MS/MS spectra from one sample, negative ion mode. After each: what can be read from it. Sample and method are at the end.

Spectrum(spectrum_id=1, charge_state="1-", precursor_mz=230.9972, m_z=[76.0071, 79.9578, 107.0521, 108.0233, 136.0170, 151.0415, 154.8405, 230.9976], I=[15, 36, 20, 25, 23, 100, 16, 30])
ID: Tentative composition C8H7O6S-. A better scan would help confirm this. RT = 138 s Collision energy 53.
Candidates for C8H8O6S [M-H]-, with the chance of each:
methyl-4-hydroxybenzoate O-sulfate, COC(=O)c1ccc(OS(=O)(=O)O)cc1 (0.28)
Vanillin-4-sulfate, COc1cc(C=O)ccc1OS(=O)(=O)O (0.03)
none of these (0.69)
Peak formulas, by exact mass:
136.0170 C7H4O3-•
151.0415 C8H7O3-
230.9976 C8H7O6S- precursor

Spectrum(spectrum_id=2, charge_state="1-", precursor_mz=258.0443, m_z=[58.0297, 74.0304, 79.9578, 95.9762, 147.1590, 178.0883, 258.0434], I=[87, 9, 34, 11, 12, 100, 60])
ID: Precursor loses SO3 to 178.0883. Tentative formulas, best first: C10H12NO5S- (score 0.58, explains 81%). Top candidate: [M-H]- of C10H13NO5S. Under C10H12NO5S-: fragments: 178.0883 C10H12NO2-, 58.0297 C2H4NO-. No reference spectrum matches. RT = 139 s Collision energy 53.

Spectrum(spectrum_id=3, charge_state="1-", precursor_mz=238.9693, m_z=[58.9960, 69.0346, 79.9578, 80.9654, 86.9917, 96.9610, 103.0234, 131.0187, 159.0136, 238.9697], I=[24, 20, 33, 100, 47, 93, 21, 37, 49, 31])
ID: Ion C6H7O6S2-, likely [M-H]- of C6H8O6S2; structure open. A better scan would help confirm this. RT = 145 s Collision energy 53.
Peak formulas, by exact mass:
58.9960 C2H3S-
69.0346 C4H5O-
80.9654 HO3S-
86.9917 C3H3OS-
96.9610 HO4S-
103.0234 C4H7OS-
159.0136 C6H7O3S-
238.9697 C6H7O6S2- precursor

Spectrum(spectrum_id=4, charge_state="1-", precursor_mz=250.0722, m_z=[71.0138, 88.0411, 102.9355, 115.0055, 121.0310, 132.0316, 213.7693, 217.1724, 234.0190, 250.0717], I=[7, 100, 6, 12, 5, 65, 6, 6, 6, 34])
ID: Formula: undetermined. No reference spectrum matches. RT = 129 s Collision energy 53.

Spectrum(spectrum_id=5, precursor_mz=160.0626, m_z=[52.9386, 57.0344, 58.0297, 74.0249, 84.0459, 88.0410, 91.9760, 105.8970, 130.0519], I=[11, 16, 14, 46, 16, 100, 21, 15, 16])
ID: Ion C6H10NO4-, likely [M-H]- of C6H11NO4; structure open. RT = 146 s Collision energy 53.
Peak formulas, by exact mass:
57.0344 C3H5O-
58.0297 C2H4NO-
74.0249 C2H4NO2-
84.0459 C4H6NO-
88.0410 C3H6NO2-
130.0519 C5H8NO3-

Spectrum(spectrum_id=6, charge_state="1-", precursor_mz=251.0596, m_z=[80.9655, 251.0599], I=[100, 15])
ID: Tentative composition C9H15O6S-. A better scan would help confirm this. RT = 145 s Collision energy 53.
Peak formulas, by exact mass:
80.9655 HO3S-
251.0599 C9H15O6S- precursor

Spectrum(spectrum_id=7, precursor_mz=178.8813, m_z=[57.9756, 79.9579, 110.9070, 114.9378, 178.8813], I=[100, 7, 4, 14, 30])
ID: Likely inorganic or metal-containing ion. RT = 145 s Collision energy 53.

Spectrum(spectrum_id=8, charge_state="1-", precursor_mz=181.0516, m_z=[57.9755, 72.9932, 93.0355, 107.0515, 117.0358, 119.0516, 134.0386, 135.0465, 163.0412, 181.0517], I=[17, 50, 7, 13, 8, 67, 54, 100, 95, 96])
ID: Precursor loses H2O to 163.0412, CH2O2 to 135.0465, C2H2O3 to 107.0515. Formula: undetermined. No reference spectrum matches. RT = 142 s Collision energy 53.

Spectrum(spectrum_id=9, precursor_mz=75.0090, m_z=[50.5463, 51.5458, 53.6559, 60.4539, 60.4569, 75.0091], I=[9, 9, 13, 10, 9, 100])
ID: Ion formula C2H3O3-; adduct and structure open. A better scan would help confirm this. RT = 125 s Collision energy 53.

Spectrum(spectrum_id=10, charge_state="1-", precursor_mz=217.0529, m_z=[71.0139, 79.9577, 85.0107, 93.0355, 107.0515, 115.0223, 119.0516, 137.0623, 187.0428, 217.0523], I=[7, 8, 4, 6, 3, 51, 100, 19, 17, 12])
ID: Precursor loses CH2O to 187.0428. Formula: undetermined. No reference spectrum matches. RT = 145 s Collision energy 53.

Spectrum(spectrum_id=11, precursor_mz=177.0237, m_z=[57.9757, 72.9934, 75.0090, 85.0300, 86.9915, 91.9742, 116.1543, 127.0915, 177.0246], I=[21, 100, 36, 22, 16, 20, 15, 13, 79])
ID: Tentative composition C7H5N4S-. A better scan would help confirm this. Some main peaks are unassigned, so the spectrum may be mixed. RT = 120 s Collision energy 53.

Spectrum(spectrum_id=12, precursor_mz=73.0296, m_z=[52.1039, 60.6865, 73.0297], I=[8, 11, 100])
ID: Tentative composition C3H5O2-. A better scan would help confirm this. RT = 146 s Collision energy 53.

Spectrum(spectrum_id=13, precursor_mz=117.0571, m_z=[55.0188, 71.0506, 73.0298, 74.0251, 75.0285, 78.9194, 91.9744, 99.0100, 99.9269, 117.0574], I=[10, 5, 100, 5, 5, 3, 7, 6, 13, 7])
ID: Formula: undetermined. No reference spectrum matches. The spectrum may be mixed. RT = 132 s Collision energy 53.

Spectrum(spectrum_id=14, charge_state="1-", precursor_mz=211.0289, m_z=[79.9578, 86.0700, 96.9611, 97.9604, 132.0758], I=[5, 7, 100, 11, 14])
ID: Likely inorganic or metal-containing ion. RT = 135 s Collision energy 53.

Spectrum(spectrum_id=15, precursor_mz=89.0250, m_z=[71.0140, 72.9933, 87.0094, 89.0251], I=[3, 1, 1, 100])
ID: Ion C3H5O3-, likely [M-H]- of C3H6O3; structure open. RT = 125 s Collision energy 53.
Candidates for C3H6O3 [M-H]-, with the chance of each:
Lactic acid, CC(O)C(=O)O (0.12)
1,1-dihydroxypropan-2-one, CC(=O)C(O)O (0.08)
Dihydroxyacetone, O=C(CO)CO (0.06)
prop-2-ene-1,1,2-triol, C=C(O)C(O)O (0.05)
3,3-dihydroxypropanal, O=CCC(O)O (0.04)
none of these (0.65)
Peak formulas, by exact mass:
71.0140 C3H3O2-
72.9933 C2HO3-
89.0251 C3H5O3- precursor

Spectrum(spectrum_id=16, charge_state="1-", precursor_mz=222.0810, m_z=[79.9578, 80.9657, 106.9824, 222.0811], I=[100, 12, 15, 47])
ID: Likely inorganic or metal-containing ion. RT = 139 s Collision energy 53.

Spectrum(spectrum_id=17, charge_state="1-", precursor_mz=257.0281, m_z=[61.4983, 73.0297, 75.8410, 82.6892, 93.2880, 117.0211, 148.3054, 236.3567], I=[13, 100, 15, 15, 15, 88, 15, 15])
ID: Ion formula C8H10NaO8-; adduct and structure open. Another ion of the same compound would help confirm this. Some main peaks are unassigned, so the spectrum may be mixed. RT = 123 s Collision energy 53.

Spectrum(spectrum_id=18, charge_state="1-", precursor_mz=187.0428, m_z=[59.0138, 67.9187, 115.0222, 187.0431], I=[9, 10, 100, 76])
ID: Ion C8H11O3S-, likely [M-H]- of C8H12O3S; structure open. RT = 132 s Collision energy 53.
Candidates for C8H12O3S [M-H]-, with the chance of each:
3-(2-oxothian-3-yl)propanoic acid, O=C(O)CCC1CCCSC1=O (0.12)
none of these (0.88)
Peak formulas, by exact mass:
59.0138 C2H3O2-
115.0222 C5H7OS-
187.0431 C8H11O3S- precursor

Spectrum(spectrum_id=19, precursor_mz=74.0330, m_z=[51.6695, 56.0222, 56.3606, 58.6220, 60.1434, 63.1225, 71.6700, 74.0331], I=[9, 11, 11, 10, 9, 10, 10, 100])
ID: Tentative composition C3H5O2-. The selected precursor is its M+1 isotope peak. RT = 123 s Collision energy 53.

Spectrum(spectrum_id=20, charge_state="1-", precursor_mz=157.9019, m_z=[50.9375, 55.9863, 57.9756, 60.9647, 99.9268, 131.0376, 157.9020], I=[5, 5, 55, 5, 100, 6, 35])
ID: Likely inorganic or metal-containing ion. RT = 126 s Collision energy 53.

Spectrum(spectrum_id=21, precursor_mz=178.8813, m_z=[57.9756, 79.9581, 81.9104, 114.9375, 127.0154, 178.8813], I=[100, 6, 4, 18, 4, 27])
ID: Likely inorganic or metal-containing ion. RT = 122 s Collision energy 53.

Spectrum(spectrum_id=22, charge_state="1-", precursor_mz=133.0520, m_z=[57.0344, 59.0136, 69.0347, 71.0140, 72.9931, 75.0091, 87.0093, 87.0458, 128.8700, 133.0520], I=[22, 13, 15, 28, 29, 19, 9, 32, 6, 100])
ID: Formula: undetermined. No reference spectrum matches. RT = 148 s Collision energy 53.

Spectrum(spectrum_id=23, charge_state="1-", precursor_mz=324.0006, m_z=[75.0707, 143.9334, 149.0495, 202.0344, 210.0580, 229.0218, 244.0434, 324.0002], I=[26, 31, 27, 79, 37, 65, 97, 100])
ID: Tentative composition C13H10NO5S2-. A better scan would help confirm this. RT = 132 s Collision energy 53.

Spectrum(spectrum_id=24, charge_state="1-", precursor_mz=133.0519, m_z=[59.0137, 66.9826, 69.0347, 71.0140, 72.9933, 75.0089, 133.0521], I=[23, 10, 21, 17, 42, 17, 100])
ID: Formula: undetermined. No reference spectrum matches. RT = 125 s Collision energy 53.

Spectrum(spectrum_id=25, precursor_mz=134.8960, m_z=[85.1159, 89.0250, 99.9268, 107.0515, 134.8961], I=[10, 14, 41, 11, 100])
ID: Likely inorganic or metal-containing ion. A better scan would help confirm this. The spectrum may be mixed. RT = 142 s Collision energy 53.

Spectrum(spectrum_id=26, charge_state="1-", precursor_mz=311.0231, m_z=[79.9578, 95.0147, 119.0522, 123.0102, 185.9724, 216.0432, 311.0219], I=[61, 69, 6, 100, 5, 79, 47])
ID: Tentative composition C13H11O7S-. RT = 146 s Collision energy 53.
Peak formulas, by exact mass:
95.0147 C5H3O2-
216.0432 C12H8O4-•
311.0219 C13H11O7S- precursor

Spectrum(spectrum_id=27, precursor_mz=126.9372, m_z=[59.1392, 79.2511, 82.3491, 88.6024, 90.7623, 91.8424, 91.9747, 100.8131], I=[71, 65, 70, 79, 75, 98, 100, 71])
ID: Likely inorganic or metal-containing ion. A better scan would help confirm this. RT = 136 s Collision energy 53.

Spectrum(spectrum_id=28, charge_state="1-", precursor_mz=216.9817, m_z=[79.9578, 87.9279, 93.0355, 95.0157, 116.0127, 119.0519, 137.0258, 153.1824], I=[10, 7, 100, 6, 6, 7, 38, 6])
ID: Tentative composition C7H5O6S-. RT = 132 s Collision energy 53.
Candidates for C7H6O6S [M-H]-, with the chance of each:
4-Hydroxybenzoic acid sulfate, O=C(O)c1ccc(OS(=O)(=O)O)cc1 (0.11)
3-Hydroxybenzoic acid sulfate, O=C(O)c1cccc(OS(=O)(=O)O)c1 (0.10)
none of these (0.79)
Peak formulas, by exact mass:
93.0355 C6H5O-
137.0258 C7H5O3-

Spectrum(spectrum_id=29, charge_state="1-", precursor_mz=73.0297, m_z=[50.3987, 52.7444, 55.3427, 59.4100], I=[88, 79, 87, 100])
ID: Tentative composition C3H5O2-. A better scan would help confirm this. Some main peaks are unassigned, so the spectrum may be mixed. RT = 132 s Collision energy 53.

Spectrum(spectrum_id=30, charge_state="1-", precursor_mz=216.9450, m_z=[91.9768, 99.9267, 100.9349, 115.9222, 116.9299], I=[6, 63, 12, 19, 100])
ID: Likely inorganic or metal-containing ion. RT = 122 s Collision energy 53.

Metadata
Source: Rattus norvegicus
Acquired on: Thermo Q Exactive Orbitrap
Sample metadata: material: serum; treatment: vehicle (saline); time: 3 weeks treatment; health: control (group housed); group: Control; chromatography: HILIC; SeQuant ZIC-HILIC (150 x 2.1mm,5um)
Title: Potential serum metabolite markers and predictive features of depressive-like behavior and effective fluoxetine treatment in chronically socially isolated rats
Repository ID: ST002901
